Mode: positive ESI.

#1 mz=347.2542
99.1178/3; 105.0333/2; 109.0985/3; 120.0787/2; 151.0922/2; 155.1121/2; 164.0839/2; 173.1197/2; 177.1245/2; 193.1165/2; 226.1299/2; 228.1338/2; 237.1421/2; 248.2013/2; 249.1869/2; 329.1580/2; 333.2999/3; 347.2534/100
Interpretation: Ion formula probably C20H36NaO3+. Another ion of the same compound would help confirm this. Observed at 6.9 min.

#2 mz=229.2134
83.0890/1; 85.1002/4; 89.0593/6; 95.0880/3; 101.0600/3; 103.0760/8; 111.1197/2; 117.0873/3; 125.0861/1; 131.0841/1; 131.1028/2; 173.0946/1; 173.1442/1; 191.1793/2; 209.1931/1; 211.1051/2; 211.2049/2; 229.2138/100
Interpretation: Ion formula probably C14H29O2+. Observed at 6.9 min.

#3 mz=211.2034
81.0691/12 (C6H9+); 83.0833/14; 85.1030/39 (C6H13+); 95.0856/100 (C7H11+); 96.0871/16; 97.1040/18; 105.0316/31; 109.0733/11; 109.1005/46 (C8H13+); 111.1165/15 (C8H15+); 123.1169/7 (C9H15+); 137.1333/12 (C10H17+); 147.1202/11; 149.0610/92; 159.1169/8; 193.1222/10; 193.1903/16; 194.0302/7
Interpretation: Ion C14H27O+, likely [M+H-H2O]+ of C14H28O2; structure open. This scan alone may not settle the call. Confidence 0.71. Observed at 7.0 min.

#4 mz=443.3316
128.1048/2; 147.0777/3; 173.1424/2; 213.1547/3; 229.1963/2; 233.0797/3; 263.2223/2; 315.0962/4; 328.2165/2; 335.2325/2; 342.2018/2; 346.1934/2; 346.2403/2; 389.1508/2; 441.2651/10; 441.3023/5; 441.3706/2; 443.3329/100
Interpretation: Ion formula probably C23H48NaO6+. Another ion of the same compound would help confirm this. Observed at 7.0 min.

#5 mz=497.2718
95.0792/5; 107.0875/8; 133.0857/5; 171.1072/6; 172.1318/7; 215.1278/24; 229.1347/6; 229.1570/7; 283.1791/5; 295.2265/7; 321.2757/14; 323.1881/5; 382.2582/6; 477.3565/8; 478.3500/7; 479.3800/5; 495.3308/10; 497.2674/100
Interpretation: Ion formula C24H42NaO9+; adduct and structure open. Another ion of the same compound would help confirm this. Observed at 7.0 min.

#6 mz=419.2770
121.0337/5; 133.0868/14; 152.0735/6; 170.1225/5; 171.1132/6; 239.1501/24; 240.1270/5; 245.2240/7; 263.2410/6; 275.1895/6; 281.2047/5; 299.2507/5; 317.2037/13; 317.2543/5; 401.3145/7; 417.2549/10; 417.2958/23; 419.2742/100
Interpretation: Ion formula probably C23H40NaO5+. Another ion of the same compound would help confirm this. Observed at 7.0 min.

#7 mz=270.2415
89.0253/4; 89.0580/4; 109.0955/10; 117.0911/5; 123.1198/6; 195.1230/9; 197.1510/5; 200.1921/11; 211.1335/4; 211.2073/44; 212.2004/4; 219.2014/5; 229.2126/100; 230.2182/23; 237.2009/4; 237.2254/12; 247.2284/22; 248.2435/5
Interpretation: Ion formula probably C16H32NO2+. Some main peaks are unassigned, so the spectrum may be mixed. Observed at 7.0 min.

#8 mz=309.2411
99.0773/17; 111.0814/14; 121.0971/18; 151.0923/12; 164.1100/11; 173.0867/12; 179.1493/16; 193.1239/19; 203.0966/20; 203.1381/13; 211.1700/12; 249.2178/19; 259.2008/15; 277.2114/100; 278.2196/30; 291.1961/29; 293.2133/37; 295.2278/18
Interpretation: Ion formula probably C19H33O3+. This scan alone may not settle the call. Some main peaks are unassigned, so the spectrum may be mixed. Observed at 7.0 min.

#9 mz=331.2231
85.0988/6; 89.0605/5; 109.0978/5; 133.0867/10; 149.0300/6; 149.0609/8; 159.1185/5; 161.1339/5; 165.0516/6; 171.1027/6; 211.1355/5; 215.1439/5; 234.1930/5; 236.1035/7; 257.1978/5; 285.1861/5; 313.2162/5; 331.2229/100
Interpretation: Precursor loses H2O to 313.2162. By mass alone: 89.0605 C4H9O2+. Commonly read as 89.0605 (polyethylene glycol unit), though other structures fit. Ranked ion formulas (unconfirmed): C16H31N2O5+ (score 0.20, explains 61%). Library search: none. Observed at 7.0 min.

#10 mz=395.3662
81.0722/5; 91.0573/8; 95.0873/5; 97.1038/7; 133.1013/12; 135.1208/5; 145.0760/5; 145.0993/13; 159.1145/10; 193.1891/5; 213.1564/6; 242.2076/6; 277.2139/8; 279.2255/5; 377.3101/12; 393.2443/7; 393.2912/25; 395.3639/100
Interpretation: Ion formula probably C29H47+. This scan alone may not settle the call. Observed at 7.1 min.

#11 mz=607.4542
95.0863/15 (C7H11+); 165.1246/17; 189.1119/34 (C9H17O4+); 195.1347/25; 213.1474/17 (C12H21O3+); 275.1996/15 (C18H27O2+); 277.2147/99 (C18H29O2+); 278.2158/18; 279.2316/27 (C18H31O2+); 293.2064/29; 295.2243/100 (C18H31O3+); 296.2336/27; 309.2126/13; 489.3549/16 (C30H49O5+); 571.4326/14 (C36H59O5+); 589.4508/23 (C36H61O6+); 605.3790/15; 605.4566/21
Interpretation: Ion formula probably C36H63O7+. Confidence 0.54. Observed at 7.1 min.

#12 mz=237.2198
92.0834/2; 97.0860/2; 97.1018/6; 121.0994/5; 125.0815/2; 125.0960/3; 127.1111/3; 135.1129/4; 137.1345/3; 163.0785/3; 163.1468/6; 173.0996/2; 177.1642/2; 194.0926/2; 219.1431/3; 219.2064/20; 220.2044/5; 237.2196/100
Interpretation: Ion formula C16H29O+; adduct and structure open. Observed at 7.1 min.

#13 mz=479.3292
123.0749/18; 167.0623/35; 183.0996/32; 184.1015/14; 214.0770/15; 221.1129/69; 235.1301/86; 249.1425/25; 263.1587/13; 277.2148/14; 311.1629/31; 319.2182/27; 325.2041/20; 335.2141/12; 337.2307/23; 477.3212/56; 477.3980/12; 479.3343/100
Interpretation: Ion formula probably C26H48NaO6+. This scan alone may not settle the call. Observed at 7.1 min.

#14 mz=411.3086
99.0806/39 (C6H11O+); 123.1161/14 (C9H15+); 149.1294/9; 155.1059/17 (C9H15O2+); 173.1177/45 (C9H17O3+); 177.1259/100 (C12H17O+); 178.1311/21; 179.1403/9; 189.1119/34 (C9H17O4+); 195.1373/82 (C12H19O2+); 196.1403/9; 213.1460/20; 239.2019/38 (C15H27O2+); 277.2167/73 (C18H29O2+); 278.2150/11; 293.2091/24 (C18H29O3+); 295.2274/25 (C18H31O3+); 411.3034/10
Interpretation: Ion formula probably C24H43O5+. Confidence 0.82. Observed at 7.2 min.

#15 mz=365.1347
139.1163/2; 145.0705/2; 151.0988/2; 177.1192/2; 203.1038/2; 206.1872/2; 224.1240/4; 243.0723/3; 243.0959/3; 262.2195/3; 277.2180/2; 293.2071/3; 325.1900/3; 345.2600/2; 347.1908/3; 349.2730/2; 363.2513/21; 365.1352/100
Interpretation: Ion formula probably C20H22NaO5+. Another ion of the same compound would help confirm this. Observed at 7.2 min.

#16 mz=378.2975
97.1054/5; 111.0813/3 (C7H11O+); 116.1003/3; 121.0948/5; 164.0813/4; 164.1012/4; 193.1253/4; 208.2081/19 (C14H26N+); 218.1438/4; 234.1831/12 (C15H24NO+); 276.2122/5; 304.2285/4 (C19H30NO2+); 336.2660/3; 360.2879/33 (C23H38NO2+); 361.2731/5 (C23H37O3+); 361.2962/7; 376.2782/7; 378.2985/100 (C23H40NO3+ precursor)
Interpretation: Ion formula probably C23H40NO3+. Confidence 0.57. Observed at 7.2 min.

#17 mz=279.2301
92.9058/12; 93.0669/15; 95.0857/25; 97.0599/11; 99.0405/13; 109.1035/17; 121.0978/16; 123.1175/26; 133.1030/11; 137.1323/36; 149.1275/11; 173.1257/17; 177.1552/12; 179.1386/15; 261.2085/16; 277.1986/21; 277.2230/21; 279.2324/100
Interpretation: Ion formula probably C18H31O2+. Observed at 7.2 min.

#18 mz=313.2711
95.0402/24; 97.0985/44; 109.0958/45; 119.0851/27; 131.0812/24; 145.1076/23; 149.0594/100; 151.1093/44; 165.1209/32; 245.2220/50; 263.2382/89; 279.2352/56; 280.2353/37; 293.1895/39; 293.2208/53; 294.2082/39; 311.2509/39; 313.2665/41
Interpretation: Ion formula probably C19H37O3+. This scan alone may not settle the call. Some main peaks are unassigned, so the spectrum may be mixed. Observed at 7.2 min.

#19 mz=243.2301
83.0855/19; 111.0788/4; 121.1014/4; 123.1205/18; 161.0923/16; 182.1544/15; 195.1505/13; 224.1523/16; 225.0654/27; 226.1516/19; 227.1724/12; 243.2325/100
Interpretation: Ion formula probably C15H31O2+. This scan alone may not settle the call. Observed at 7.2 min.

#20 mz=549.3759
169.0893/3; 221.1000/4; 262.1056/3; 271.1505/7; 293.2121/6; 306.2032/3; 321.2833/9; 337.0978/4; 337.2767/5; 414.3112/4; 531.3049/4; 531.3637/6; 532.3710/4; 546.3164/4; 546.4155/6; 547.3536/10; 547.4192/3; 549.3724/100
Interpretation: Precursor loses H2O to 531.3637. No confident formula. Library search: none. Observed at 7.2 min.

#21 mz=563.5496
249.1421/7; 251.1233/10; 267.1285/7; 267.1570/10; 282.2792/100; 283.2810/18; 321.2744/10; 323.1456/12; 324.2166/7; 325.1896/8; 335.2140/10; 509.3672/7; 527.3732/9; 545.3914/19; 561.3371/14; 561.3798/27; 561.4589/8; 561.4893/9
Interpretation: Ion formula probably C36H71N2O2+. Observed at 7.3 min.

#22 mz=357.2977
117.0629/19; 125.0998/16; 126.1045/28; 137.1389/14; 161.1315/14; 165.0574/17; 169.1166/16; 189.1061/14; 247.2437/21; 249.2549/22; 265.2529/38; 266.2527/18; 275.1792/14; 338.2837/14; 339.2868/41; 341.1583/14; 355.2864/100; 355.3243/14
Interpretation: Ion formula probably C21H41O4+. Observed at 7.3 min.

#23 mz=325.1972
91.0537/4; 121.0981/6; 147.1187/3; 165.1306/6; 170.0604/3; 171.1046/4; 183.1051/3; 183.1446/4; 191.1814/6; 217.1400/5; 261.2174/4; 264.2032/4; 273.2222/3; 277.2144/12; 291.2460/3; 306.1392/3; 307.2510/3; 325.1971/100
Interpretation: Ion formula probably C16H30NaO5+. Another ion of the same compound would help confirm this. Observed at 7.3 min.

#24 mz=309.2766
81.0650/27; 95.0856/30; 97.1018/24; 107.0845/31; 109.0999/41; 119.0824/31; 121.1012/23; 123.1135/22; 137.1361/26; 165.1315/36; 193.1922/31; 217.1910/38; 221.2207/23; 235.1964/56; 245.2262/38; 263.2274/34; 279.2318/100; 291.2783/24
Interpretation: By mass alone: 97.1018 C7H13+. No confident formula. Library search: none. Observed at 7.3 min.

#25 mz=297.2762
97.1009/11 (C7H13+); 109.1010/10 (C8H13+); 121.0996/9 (C9H13+); 125.0938/14; 135.1144/12; 139.1103/10 (C9H15O+); 165.1621/9 (C12H21+); 189.1113/8; 247.2411/44 (C18H31+); 261.2186/8; 265.2500/100 (C18H33O+); 266.2483/16; 277.2153/27; 278.2245/11; 279.2292/18; 295.2258/30; 295.2637/12; 297.2769/65 (C19H37O2+ precursor)
Interpretation: Ion C19H37O2+, likely [M+H]+ of C19H36O2; structure open. Likely class: Fatty Acyls. Confidence 0.74. Observed at 7.4 min.

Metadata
Source: Homo sapiens
Acquired on: maXis
Run details: extract: 80% methanol; clinical group: deceased; treatment: decomposition of donor body outdoors; method: reverse phase C18, positive ESI, maXis II; material: skin swab
Title: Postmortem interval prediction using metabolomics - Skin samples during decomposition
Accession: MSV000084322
